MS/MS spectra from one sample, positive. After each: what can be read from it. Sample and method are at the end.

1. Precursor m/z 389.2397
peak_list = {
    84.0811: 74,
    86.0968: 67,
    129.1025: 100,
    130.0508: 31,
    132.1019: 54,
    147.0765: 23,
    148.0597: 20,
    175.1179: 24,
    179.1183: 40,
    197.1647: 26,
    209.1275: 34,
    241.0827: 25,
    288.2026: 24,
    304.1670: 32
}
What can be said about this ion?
[M+H]+ of C17H32N4O6; a weak lead is Lys-Ile-Glu, CCC(C)C(NC(=O)C(N)CCCCN)C(=O)NC(CCC(=O)O)C(=O)O or something close to it. Elutes at 0.3 min.
Fragment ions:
- 84.0811: C5H10N+
- 86.0968: C5H12N+
- 130.0508: C5H8NO3+
- 132.1019: C6H14NO2+
- 147.0765: C5H11N2O3+
- 148.0597: C5H10NO4+
- 179.1183: C10H15N2O+
- 197.1647: C11H21N2O+
- 304.1670: C16H22N3O3+ (CH11NO3 lost)
Structure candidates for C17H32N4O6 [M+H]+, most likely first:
- Lys-Ile-Glu, CCC(C)C(NC(=O)C(N)CCCCN)C(=O)NC(CCC(=O)O)C(=O)O, p=0.09
- Lys-Leu-Glu, CC(C)CC(NC(=O)C(N)CCCCN)C(=O)NC(CCC(=O)O)C(=O)O, p=0.08
- other, p=0.83

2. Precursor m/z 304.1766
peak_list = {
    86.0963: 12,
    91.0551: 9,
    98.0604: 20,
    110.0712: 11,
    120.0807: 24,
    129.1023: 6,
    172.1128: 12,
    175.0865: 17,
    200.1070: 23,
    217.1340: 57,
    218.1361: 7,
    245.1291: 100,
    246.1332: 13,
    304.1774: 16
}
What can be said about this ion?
[M+H]+ of C15H21N5O2; probably N=C(N)NCCCC1NC(=O)C(Cc2ccccc2)NC1=O or a near isomer. Class: Carboxylic acids and derivatives. Elutes at 0.9 min.
Fragment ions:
- 86.0963: C5H12N+
- 91.0551: C7H7+
- 98.0604: C5H8NO+
- 110.0712: C5H8N3+
- 172.1128: C12H14N+
- 175.0865: C10H11N2O+
- 200.1070: C13H14NO+
- 217.1340: C13H17N2O+ (C2H5N3O lost)
- 245.1291: C14H17N2O2+ (CH5N3 lost)
- 304.1774: C15H22N5O2+ (precursor)
Structure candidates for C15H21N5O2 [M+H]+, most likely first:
- N=C(N)NCCCC1NC(=O)C(Cc2ccccc2)NC1=O, p=0.77
- other, p=0.23

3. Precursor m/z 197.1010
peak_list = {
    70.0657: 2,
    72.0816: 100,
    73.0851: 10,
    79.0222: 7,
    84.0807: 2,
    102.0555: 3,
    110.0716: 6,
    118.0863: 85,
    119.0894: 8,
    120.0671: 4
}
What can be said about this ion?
[M+Na]+ of C6H14N4O2, probably Arginine, NC(N)=NCCCC(N)C(=O)O. Class: Carboxylic acids and derivatives. This ion alone may not settle the call. Elutes at 0.3 min.
Fragment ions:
- 72.0816: C4H10N+
- 110.0716: C5H8N3+ (CH6NNaO2 lost)
- 118.0863: C5H12NO2+ (*CCCC(N)C(=O)O)

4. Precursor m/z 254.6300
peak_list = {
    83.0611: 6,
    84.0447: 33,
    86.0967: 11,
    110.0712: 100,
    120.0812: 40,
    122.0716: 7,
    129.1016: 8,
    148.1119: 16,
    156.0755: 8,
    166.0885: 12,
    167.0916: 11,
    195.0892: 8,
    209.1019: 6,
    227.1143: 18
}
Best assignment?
No annotation. Elutes at 0.8 min.

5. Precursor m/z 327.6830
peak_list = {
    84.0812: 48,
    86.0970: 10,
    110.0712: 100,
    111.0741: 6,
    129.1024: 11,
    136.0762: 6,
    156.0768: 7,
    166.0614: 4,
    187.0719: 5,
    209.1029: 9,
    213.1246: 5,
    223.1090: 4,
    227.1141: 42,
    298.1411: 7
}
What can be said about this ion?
Fragments with one fitting formula: 110.0712 C5H8N3+, 86.0970 C5H12N+, 84.0812 C5H10N+. Often a marker: 110.0712 (histidine immonium), 84.0812 (lysine or pipecolate immonium); isomers are possible. Elutes at 0.4 min.

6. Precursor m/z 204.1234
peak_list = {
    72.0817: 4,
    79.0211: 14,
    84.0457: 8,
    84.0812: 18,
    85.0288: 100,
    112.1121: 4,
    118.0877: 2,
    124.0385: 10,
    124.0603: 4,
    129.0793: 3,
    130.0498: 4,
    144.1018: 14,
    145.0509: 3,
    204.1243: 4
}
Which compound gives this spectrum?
The ion is C9H18NO4+. A better scan would help confirm this. Elutes at 0.3 min.
Fragment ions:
- 72.0817: C4H10N+
- 84.0812: C5H10N+
- 85.0288: C4H5O2+
- 112.1121: C7H14N+ (C2H4O4 lost)
- 124.0385: C6H6NO2+ (C3H12O2 lost)
- 130.0498: C5H8NO3+ (C4H10O lost)
- 144.1018: C7H14NO2+ (C2H4O2 lost)
- 204.1243: C9H18NO4+ (precursor)
Structure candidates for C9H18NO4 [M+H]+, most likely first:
- Acetylcarnitine, CC(=O)OC(CC(=O)O)C[N+](C)(C)C, p=0.28
- other, p=0.72

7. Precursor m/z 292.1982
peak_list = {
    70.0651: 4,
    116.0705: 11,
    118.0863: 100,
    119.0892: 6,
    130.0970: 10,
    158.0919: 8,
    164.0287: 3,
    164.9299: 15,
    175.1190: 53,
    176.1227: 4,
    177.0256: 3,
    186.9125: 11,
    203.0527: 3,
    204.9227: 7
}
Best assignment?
Fragments with one fitting formula: 158.0919 C6H12N3O2+, 130.0970 C5H12N3O+, 118.0863 C5H12NO2+, 116.0705 C5H10NO2+. Ranked ion formulas (unconfirmed): C11H26N5O4+ (56% of fragment height). Elutes at 0.2 min.

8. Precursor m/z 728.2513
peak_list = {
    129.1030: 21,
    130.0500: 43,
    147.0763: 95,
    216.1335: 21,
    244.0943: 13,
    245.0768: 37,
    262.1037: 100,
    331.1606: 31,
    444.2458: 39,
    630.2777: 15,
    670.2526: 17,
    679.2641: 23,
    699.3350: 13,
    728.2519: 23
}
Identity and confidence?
Fragments with one fitting formula: 147.0763 C5H11N2O3+, 130.0500 C5H8NO3+. Elutes at 0.8 min.

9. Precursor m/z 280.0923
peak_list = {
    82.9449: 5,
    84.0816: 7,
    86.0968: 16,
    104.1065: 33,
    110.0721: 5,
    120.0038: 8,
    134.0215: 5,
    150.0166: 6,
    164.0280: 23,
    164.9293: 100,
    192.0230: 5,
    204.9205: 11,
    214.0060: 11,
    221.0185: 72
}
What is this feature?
The ion is C8H20NNaO6P+. Elutes at 0.2 min.

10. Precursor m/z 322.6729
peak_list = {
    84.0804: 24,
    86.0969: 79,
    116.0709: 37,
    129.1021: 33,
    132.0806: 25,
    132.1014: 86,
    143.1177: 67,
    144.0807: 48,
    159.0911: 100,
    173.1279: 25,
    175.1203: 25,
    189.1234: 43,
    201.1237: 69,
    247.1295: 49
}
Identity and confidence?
Fragments with one fitting formula: 116.0709 C5H10NO2+, 86.0969 C5H12N+, 84.0804 C5H10N+. Often a marker: 86.0969 (leucine or isoleucine immonium), 84.0804 (lysine or pipecolate immonium); isomers are possible. Elutes at 0.7 min.

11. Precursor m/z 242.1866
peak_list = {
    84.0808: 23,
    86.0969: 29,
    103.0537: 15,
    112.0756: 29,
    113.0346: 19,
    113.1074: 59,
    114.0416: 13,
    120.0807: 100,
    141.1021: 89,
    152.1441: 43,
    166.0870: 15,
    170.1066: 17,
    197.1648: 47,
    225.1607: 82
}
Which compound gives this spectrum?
Ion formula probably C12H24N3O2+. Elutes at 0.7 min.
Fragment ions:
- 84.0808: C5H10N+
- 86.0969: C5H12N+
- 103.0537: C8H7+
- 112.0756: C6H10NO+
- 113.0346: C4H5N2O2+
- 113.1074: C6H13N2+
- 141.1021: C7H13N2O+
- 152.1441: C10H18N+ (C2H6N2O2 lost)
- 197.1648: C11H21N2O+ (CH3NO lost)
- 225.1607: C12H21N2O2+ (NH3 lost)
Structure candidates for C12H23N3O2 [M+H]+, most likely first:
- 3-(4-aminobutyl)-6-(2-methylpropyl)piperazine-2,5-dione, CC(C)CC1NC(=O)C(CCCCN)NC1=O, p=0.13
- other, p=0.87

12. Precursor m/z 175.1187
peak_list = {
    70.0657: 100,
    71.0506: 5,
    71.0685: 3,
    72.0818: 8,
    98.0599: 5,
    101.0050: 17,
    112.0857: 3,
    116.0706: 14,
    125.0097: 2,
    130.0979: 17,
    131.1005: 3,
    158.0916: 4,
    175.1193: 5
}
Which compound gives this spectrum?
[M+H]+ of C6H14N4O2, probably Arginine, NC(N)=NCCCC(N)C(=O)O. Class: Carboxylic acids and derivatives. Elutes at 0.3 min.
Fragment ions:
- 70.0657: C4H8N+
- 72.0818: C4H10N+
- 98.0599: C5H8NO+ (CH7N3O lost)
- 116.0706: C5H10NO2+ (*CCCC(N)C(=O)O)
- 130.0979: C5H12N3O+ (CH3NO lost)
- 158.0916: C6H12N3O2+ (NH3 lost)
- 175.1193: C6H15N4O2+ (precursor)
Structure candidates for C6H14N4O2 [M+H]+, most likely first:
- Arginine, NC(N)=NCCCC(N)C(=O)O, p=0.84
- other, p=0.16

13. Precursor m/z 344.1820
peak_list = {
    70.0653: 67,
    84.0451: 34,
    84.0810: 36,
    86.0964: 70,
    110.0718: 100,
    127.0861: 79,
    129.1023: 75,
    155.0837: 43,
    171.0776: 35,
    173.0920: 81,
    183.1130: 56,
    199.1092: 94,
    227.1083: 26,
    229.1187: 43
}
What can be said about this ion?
Likely formula C15H25N3O6 ([M+H]+, ion C15H26N3O6+). A better scan would help confirm this. Elutes at 0.8 min.
Fragment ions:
- 70.0653: C4H8N+
- 84.0451: C4H6NO+
- 84.0810: C5H10N+
- 86.0964: C5H12N+
- 110.0718: C5H8N3+
- 127.0861: C6H11N2O+
- 173.0920: C7H13N2O3+
- 183.1130: C9H15N2O2+
- 229.1187: C10H17N2O4+
Structure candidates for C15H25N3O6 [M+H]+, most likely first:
- Asp-Leu-Pro, CC(C)CC(NC(=O)C(N)CC(=O)O)C(=O)N1CCCC1C(=O)O, p=0.15
- Leu-Asp-Pro, CC(C)CC(N)C(=O)NC(CC(=O)O)C(=O)N1CCCC1C(=O)O, p=0.12
- Asp-Ile-Pro, CCC(C)C(NC(=O)C(N)CC(=O)O)C(=O)N1CCCC1C(=O)O, p=0.04
- other, p=0.69

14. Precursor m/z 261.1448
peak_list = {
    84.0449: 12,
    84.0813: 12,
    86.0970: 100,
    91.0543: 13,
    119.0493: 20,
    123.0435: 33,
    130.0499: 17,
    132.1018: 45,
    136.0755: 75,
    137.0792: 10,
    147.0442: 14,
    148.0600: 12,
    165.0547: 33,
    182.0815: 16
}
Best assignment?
Likely formula C11H20N2O5 ([M+H]+, ion C11H21N2O5+). Class: Carboxylic acids and derivatives. A better scan would help confirm this. Elutes at 0.4 min.
Fragment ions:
- 84.0449: C4H6NO+
- 84.0813: C5H10N+
- 86.0970: C5H12N+
- 91.0543: C7H7+
- 119.0493: C8H7O+
- 123.0435: C7H7O2+
- 130.0499: C5H8NO3+
- 132.1018: C6H14NO2+
- 136.0755: C8H10NO+
- 147.0442: C9H7O2+
- 148.0600: C5H10NO4+
- 165.0547: C9H9O3+ (C2H12N2O2 lost)
- 182.0815: C9H12NO3+ (C2H9NO2 lost)

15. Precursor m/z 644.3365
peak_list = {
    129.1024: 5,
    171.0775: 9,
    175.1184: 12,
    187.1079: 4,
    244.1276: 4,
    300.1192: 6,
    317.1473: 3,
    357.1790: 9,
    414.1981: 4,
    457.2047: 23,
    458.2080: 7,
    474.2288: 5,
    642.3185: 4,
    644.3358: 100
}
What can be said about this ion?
No confident match or formula. Elutes at 0.7 min.

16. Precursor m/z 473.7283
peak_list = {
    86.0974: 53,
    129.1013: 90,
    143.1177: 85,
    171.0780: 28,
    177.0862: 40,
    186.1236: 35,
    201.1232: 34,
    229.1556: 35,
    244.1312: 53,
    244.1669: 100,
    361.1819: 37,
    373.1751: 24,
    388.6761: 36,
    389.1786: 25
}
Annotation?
No confident match or formula. Elutes at 0.6 min.

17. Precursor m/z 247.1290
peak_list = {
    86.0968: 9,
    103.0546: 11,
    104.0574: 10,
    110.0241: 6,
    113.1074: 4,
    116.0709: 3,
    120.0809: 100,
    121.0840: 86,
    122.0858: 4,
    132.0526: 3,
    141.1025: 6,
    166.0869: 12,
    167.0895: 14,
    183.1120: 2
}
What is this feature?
[M+H]+ of C10H18N2O5; a weak lead is aspartylleucine, CC(C)CC(NC(=O)C(N)CC(=O)O)C(=O)O or something close to it. Elutes at 0.6 min.
Fragment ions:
- 86.0968: C5H12N+
- 103.0546: C8H7+
- 110.0241: C5H4NO2+
- 141.1025: C7H13N2O+
- 166.0869: C9H12NO2+ (CH7NO3 lost)
Structure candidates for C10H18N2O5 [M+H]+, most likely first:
- aspartylleucine, CC(C)CC(NC(=O)C(N)CC(=O)O)C(=O)O, p=0.24
- other, p=0.76

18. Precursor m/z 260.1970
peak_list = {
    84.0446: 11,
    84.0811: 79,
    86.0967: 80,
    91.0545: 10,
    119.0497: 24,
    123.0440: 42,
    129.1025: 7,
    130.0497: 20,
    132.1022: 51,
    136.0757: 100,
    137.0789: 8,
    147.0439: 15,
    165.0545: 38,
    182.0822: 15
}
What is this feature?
[M+H]+ of C12H25N3O3; a weak lead is Lysyl-Isoleucine, CCC(C)C(NC(=O)C(N)CCCCN)C(=O)O or something close to it. Class: Carboxylic acids and derivatives. Elutes at 0.3 min.
Fragment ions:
- 84.0446: C4H6NO+
- 84.0811: C5H10N+
- 86.0967: C5H12N+
- 91.0545: C7H7+
- 119.0497: C8H7O+
- 123.0440: C7H7O2+
- 130.0497: C5H8NO3+
- 132.1022: C6H14NO2+
- 136.0757: C8H10NO+

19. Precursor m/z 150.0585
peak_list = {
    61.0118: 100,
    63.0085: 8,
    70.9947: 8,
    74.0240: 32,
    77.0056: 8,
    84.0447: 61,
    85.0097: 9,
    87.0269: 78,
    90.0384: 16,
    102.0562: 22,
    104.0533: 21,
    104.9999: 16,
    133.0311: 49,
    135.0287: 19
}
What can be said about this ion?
The ion is C5H12NO2S+. Class: Carboxylic acids and derivatives. Elutes at 0.3 min.
Fragment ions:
- 70.9947: C3H3S+ (C2H9NO2 lost)
- 74.0240: C2H4NO2+ (C3H8S lost)
- 77.0056: C2H5OS+ (C3H7NO lost)
- 84.0447: C4H6NO+ (CH6OS lost)
- 85.0097: C4H5S+ (CH7NO2 lost)
- 87.0269: C4H7S+ (CH5NO2 lost)
- 104.0533: C4H10NS+ (CH2O2 lost)
- 104.9999: C3H5O2S+ (C2H7N lost)
- 133.0311: C5H9O2S+ (NH3 lost)

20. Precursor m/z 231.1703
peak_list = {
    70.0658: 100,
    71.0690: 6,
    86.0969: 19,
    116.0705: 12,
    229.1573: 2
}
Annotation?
Likely formula C11H22N2O3 ([M+H]+, ion C11H23N2O3+). Elutes at 0.8 min.
Fragment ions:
- 70.0658: C4H8N+
- 86.0969: C5H12N+
- 116.0705: C5H10NO2+

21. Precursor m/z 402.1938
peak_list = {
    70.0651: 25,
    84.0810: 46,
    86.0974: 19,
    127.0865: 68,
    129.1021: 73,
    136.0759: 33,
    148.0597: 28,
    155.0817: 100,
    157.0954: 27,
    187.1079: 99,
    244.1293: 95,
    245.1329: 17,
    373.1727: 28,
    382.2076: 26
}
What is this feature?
Fragments with one fitting formula: 155.0817 C7H11N2O2+, 136.0759 C8H10NO+, 127.0865 C6H11N2O+, 84.0810 C5H10N+, 70.0651 C4H8N+. Often a marker: 136.0759 (tyrosine immonium), 84.0810 (lysine or pipecolate immonium), 70.0651 (proline immonium); isomers are possible. Elutes at 0.8 min.

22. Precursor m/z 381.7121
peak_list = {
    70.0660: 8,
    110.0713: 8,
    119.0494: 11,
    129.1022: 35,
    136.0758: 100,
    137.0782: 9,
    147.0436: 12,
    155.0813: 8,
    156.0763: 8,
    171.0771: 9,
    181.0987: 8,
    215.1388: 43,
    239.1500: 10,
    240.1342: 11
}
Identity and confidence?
Fragments with one fitting formula: 156.0763 C6H10N3O2+, 136.0758 C8H10NO+, 110.0713 C5H8N3+. Often a marker: 136.0758 (tyrosine immonium); isomers are possible. Elutes at 0.8 min.

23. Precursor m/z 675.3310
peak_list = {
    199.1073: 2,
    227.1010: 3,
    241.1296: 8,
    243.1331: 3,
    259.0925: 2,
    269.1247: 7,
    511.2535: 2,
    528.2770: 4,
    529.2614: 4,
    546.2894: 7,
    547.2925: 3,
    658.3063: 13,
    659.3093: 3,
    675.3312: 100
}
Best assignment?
Likely formula C27H46N8O12 ([M+H]+, ion C27H47N8O12+). Elutes at 0.6 min.
Fragment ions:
- 199.1073: C9H15N2O3+
- 241.1296: C10H17N4O3+
- 259.0925: C10H15N2O6+
- 529.2614: C22H37N6O9+
- 546.2894: C22H40N7O9+
- 658.3063: C27H44N7O12+ (NH3 lost)
- 675.3312: C27H47N8O12+ (precursor)
Structure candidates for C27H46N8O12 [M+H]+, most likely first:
- CC(C)CC(NC(=O)C(CCC(=O)O)NC(=O)C(N)CCCN=C(N)N)C(=O)NC(CCC(=O)O)C(=O)NC(CCC(=O)O)C(=O)O, p=0.16
- CCC(C)C(NC(=O)C(CCC(=O)O)NC(=O)C(N)CCCNC(=N)N)C(=O)NC(CCC(=O)O)C(=O)NC(CCC(=O)O)C(=O)O (in silico), p=0.05
- other, p=0.79

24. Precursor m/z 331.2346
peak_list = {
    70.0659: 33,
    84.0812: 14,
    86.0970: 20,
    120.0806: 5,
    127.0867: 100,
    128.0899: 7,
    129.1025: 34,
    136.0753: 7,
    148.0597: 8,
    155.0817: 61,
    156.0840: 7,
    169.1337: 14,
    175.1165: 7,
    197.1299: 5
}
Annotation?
Ion formula probably C15H31N4O4+. Elutes at 0.5 min.
Fragment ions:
- 70.0659: C4H8N+
- 84.0812: C5H10N+
- 86.0970: C5H12N+
- 127.0867: C6H11N2O+
- 136.0753: C8H10NO+
- 148.0597: C5H10NO4+
- 155.0817: C7H11N2O2+
- 169.1337: C9H17N2O+

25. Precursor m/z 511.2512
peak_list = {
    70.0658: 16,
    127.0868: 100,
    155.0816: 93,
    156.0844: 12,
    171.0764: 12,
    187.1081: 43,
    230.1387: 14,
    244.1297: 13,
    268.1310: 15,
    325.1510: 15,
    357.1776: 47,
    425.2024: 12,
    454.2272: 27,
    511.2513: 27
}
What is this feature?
[M+H]+ of C22H34N6O8; a weak lead is CC(NC(=O)C1CCCN1C(=O)CNC(=O)C1CC(O)CN1C(=O)C1CCCN1C(=O)CN)C(=O)O or something close to it. Class: Polypeptides. Elutes at 0.5 min.
Fragment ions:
- 70.0658: C4H8N+
- 127.0868: C6H11N2O+
- 155.0816: C7H11N2O2+
- 171.0764: C7H11N2O3+
- 187.1081: C8H15N2O3+
- 230.1387: C11H20NO4+
- 244.1297: C10H18N3O4+
- 325.1510: C14H21N4O5+
- 357.1776: C15H25N4O6+
- 425.2024: C19H29N4O7+ (C3H6N2O lost)
- 511.2513: C22H35N6O8+ (precursor)
Structure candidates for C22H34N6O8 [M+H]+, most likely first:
- CC(NC(=O)C1CCCN1C(=O)CNC(=O)C1CC(O)CN1C(=O)C1CCCN1C(=O)CN)C(=O)O, p=0.60
- other, p=0.40

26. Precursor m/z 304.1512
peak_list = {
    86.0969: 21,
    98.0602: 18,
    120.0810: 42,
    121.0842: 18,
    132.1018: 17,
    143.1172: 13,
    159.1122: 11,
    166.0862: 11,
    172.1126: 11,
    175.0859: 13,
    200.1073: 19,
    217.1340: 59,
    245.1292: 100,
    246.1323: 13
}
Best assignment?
Ion formula probably C12H22N3O6+. A better scan would help confirm this. Elutes at 0.9 min.

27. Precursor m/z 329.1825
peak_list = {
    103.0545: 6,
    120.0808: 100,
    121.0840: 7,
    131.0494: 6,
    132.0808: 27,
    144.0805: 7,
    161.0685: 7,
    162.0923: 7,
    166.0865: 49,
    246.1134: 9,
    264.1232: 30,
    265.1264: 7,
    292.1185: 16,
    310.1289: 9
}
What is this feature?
Likely formula C14H24N4O5 ([M+H]+, ion C14H25N4O5+). A better scan would help confirm this. Elutes at 0.5 min.
Fragment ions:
- 103.0545: C8H7+
- 131.0494: C9H7O+
- 132.0808: C9H10N+
- 144.0805: C10H10N+
- 162.0923: C10H12NO+
- 166.0865: C9H12NO2+
Structure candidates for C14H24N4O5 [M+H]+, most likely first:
- Asn-Val-Pro, CC(C)C(NC(=O)C(N)CC(N)=O)C(=O)N1CCCC1C(=O)O, p=0.33
- other, p=0.67

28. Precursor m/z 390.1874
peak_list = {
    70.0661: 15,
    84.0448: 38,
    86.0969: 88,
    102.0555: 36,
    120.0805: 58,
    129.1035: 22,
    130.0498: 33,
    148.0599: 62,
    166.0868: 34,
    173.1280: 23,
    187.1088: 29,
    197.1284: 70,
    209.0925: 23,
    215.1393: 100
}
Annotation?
[M+H]+ of C16H27N3O8; a weak lead is Glu-Leu-Glu, CC(C)CC(NC(=O)C(N)CCC(=O)O)C(=O)NC(CCC(=O)O)C(=O)O or something close to it. Elutes at 0.6 min.
Fragment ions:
- 70.0661: C4H8N+
- 84.0448: C4H6NO+
- 86.0969: C5H12N+
- 102.0555: C4H8NO2+
- 130.0498: C5H8NO3+
- 148.0599: C5H10NO4+
- 166.0868: C9H12NO2+
- 173.1280: C8H17N2O2+
- 197.1284: C10H17N2O2+
- 209.0925: C10H13N2O3+
- 215.1393: C10H19N2O3+
Structure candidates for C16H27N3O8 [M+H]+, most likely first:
- Glu-Leu-Glu, CC(C)CC(NC(=O)C(N)CCC(=O)O)C(=O)NC(CCC(=O)O)C(=O)O, p=0.20
- other, p=0.80

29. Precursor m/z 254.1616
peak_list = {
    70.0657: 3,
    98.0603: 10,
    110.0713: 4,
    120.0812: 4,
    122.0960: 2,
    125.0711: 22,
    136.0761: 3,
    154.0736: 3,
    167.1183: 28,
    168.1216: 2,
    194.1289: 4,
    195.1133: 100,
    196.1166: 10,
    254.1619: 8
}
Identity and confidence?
[M+H]+ of C11H19N5O2; a weak lead is Verpacamide A, NC(N)=NCCCC1NC(=O)C2CCCN2C1=O or something close to it. Class: Carboxylic acids and derivatives. Elutes at 0.4 min.
Fragment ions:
- 98.0603: C5H8NO+
- 125.0711: C6H9N2O+
- 167.1183: C9H15N2O+ (C2H5N3O lost)
- 194.1289: C10H16N3O+ (CH4N2O lost)
- 195.1133: C10H15N2O2+ (CH5N3 lost)
- 254.1619: C11H20N5O2+ (precursor)
Structure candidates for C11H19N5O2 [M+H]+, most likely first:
- Verpacamide A, NC(N)=NCCCC1NC(=O)C2CCCN2C1=O, p=0.68
- other, p=0.32

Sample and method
Organism or sample type: Akkermansia muciniphila
MS platform: impact HD
Treatment: reference chemical compound mix
Extract: methanol-water (1:1)
Strain: ATCC BAA-835
Time: 48 h
Setting: anaerobic
Material: bacterial culture
Medium: diluted BHI
Study: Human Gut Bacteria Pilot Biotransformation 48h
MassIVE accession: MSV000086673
